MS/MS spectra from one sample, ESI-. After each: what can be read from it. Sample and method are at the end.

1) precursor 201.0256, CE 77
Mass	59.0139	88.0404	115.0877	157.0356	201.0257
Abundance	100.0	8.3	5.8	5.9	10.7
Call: Tentative formulas, best first: C5H13O4S2-, score 0.09. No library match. Retention 5.0 min.

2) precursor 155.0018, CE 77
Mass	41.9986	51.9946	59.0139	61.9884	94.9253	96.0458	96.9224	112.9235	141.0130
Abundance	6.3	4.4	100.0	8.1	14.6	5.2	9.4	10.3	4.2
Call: Ion formula probably C3H7O5S-. This scan alone may not settle the call. Retention 5.0 min.

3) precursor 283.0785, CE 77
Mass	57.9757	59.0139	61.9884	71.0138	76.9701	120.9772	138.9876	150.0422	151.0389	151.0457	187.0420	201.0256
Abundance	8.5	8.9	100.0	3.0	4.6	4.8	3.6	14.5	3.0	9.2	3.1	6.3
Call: By mass alone: 59.0139 C2H3O2-. Tentative formulas, best first: C8H15N2O9-, score 0.45. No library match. Retention 5.1 min.

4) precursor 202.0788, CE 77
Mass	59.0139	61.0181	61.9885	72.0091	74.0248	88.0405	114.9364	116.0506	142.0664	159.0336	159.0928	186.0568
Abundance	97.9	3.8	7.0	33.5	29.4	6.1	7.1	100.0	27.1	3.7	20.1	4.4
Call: Formula: undetermined. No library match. Retention 5.1 min.

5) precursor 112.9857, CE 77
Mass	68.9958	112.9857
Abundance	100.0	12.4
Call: Precursor loses CO2 to 68.9958. Likely Trifluoroacetic acid, O=C(O)C(F)(F)F (C2HF3O2, [M-H]-). Likely class: Carboxylic acids and derivatives. Retention 5.1 min.
Candidates for C2HF3O2 [M-H]-, with the chance of each: 82% Trifluoroacetic acid, O=C(O)C(F)(F)F; 18% other

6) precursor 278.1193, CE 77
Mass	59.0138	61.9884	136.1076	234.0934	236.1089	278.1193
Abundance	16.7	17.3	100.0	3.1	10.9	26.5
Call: Precursor loses C2H2O to 236.1089. By mass alone: 59.0138 C2H3O2-. Formula: undetermined. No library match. Retention 5.1 min.

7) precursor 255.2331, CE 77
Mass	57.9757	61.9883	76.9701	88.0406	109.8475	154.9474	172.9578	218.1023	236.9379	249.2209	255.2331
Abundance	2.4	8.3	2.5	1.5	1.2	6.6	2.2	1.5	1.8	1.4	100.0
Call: Composition C16H31O2-; not identified further. Retention 5.1 min.

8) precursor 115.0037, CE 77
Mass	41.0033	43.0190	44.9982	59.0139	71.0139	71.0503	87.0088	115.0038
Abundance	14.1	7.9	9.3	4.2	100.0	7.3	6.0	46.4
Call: Precursor loses CO2 to 71.0139, C2H2O3 to 41.0033. Tentatively Fumaric acid, O=C(O)C=CC(=O)O (C4H4O4, [M-H]-). Retention 5.1 min.
Candidates for C4H4O4 [M-H]-, with the chance of each: 66% Fumaric acid, O=C(O)C=CC(=O)O; 3% 2-formyl-3-hydroxyprop-2-enoic acid, O=CC(=CO)C(=O)O; 3% O=CC=C(O)C(=O)O (in silico); 28% other

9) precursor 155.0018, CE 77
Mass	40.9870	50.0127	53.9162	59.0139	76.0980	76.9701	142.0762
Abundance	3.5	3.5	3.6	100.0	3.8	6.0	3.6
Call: Main product ions: 76.9701 CHO2S-, 59.0139 C2H3O2-. Ion formula probably C3H7O5S-. Retention 5.1 min.

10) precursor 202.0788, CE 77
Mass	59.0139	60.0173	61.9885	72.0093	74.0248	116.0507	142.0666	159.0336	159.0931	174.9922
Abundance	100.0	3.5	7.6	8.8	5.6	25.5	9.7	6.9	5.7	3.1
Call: Formula: undetermined. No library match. Retention 5.1 min.

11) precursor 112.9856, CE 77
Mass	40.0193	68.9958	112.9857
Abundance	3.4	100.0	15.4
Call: Precursor loses CO2 to 68.9958. Likely Trifluoroacetic acid, O=C(O)C(F)(F)F (C2HF3O2, [M-H]-). Likely class: Carboxylic acids and derivatives. Retention 5.2 min.
Candidates for C2HF3O2 [M-H]-, with the chance of each: 82% Trifluoroacetic acid, O=C(O)C(F)(F)F; 18% other

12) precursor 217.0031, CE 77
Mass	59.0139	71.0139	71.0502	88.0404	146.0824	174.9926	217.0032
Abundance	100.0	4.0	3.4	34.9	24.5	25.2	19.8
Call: Precursor loses C2H2O to 174.9926. By mass alone: 59.0139 C2H3O2-. Formula: undetermined. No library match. Retention 5.2 min.

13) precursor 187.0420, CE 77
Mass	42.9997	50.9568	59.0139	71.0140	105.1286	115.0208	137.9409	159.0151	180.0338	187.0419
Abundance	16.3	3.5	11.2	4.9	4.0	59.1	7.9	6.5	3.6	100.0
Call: By mass alone: 71.0140 C3H3O2-, 59.0139 C2H3O2-. Formula: undetermined. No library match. Retention 5.2 min.

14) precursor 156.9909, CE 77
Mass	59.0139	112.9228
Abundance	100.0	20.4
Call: Precursor loses H3PO4 to 59.0139. By mass alone: 59.0139 C2H3O2-. Formula: undetermined. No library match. The spectrum may be mixed. Retention 5.2 min.

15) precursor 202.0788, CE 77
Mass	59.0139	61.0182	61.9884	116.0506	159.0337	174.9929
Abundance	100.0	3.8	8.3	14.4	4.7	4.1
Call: Formula: undetermined. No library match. Retention 5.2 min.

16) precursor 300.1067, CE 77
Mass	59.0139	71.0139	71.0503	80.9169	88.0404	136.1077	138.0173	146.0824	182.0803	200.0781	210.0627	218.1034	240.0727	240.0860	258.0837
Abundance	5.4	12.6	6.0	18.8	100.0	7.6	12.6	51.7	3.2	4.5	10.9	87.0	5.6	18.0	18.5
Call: Precursor loses C2H4O2 to 240.0860. By mass alone: 146.0824 C6H12NO3-, 88.0404 C3H6NO2-, 71.0503 C4H7O-, 71.0139 C3H3O2-, 59.0139 C2H3O2-. Formula: undetermined. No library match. Retention 5.2 min.

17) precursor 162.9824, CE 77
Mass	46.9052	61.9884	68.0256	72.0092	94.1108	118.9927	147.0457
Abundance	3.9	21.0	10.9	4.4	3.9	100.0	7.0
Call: Precursor loses CO2 to 118.9927. Ion formula probably C3F5O2-. This scan alone may not settle the call. Retention 5.2 min.

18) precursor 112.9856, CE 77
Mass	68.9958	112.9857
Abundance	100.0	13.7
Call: Precursor loses CO2 to 68.9958. Likely Trifluoroacetic acid, O=C(O)C(F)(F)F (C2HF3O2, [M-H]-). Likely class: Carboxylic acids and derivatives. Retention 5.2 min.
Candidates for C2HF3O2 [M-H]-, with the chance of each: 82% Trifluoroacetic acid, O=C(O)C(F)(F)F; 18% other

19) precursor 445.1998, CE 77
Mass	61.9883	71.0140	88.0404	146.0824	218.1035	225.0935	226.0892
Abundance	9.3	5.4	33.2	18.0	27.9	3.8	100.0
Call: By mass alone: 146.0824 C6H12NO3-, 88.0404 C3H6NO2-, 71.0140 C3H3O2-. Formula: undetermined. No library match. Retention 5.2 min.

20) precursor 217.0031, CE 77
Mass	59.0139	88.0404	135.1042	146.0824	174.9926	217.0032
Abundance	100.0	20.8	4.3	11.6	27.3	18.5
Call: Precursor loses C2H2O to 174.9926. By mass alone: 59.0139 C2H3O2-. Formula: undetermined. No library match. Retention 5.3 min.

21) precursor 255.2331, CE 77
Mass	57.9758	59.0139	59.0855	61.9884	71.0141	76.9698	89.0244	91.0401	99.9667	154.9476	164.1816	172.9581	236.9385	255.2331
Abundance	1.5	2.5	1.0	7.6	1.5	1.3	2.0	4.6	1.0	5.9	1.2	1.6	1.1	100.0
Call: Fragments: 71.0141 C3H3O2-, 59.0139 C2H3O2-. Ion formula probably C16H31O2-. Retention 5.3 min.

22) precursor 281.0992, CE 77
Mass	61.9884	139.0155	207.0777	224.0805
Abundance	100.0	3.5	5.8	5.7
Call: Composition C9H17N2O8-; not identified further. This scan alone may not settle the call. Retention 5.3 min.

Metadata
Source: Mus musculus
Acquired on: Thermo orbitrap exploris 240
Material: differentiated brown adipocytes
Treatment: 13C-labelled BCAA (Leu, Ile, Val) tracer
Time: 6 h
Genotype: MBC knockout
Run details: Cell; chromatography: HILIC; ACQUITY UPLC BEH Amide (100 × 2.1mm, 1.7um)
Data set: 13C BCAA tracing in differentiated brown adipocyte
Repository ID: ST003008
